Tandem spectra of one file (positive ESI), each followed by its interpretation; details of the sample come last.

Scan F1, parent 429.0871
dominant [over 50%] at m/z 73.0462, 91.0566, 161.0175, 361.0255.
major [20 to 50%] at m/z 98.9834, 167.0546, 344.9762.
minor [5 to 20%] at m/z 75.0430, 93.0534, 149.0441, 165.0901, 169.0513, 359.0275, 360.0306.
Reads as siloxane background ion. A better scan would help confirm this. (p = 0.93). Observed at 268 s.

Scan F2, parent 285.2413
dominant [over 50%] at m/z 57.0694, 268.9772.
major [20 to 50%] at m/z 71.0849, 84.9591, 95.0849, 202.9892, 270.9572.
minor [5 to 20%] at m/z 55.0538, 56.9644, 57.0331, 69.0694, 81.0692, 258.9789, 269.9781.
Ion formula probably C17H33O3+. This spectrum alone may not be enough to confirm it. Observed at 268 s.

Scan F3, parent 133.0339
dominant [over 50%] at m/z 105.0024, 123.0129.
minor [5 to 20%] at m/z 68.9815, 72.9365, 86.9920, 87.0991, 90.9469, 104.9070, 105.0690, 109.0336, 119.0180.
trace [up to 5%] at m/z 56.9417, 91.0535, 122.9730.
Probably not a sample metabolite as such: magnesium adduct ion, MgC3H9O4+. (p = 0.97). Observed at 268 s.

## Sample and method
Organism: Homo sapiens
Mass spectrometer: Orbitrap Fusion Lumos
Extract: cold ethanol protein precipitation
Method: C18 HSS T3, positive mode
Material: plasma (NIST SRM 1950)
Data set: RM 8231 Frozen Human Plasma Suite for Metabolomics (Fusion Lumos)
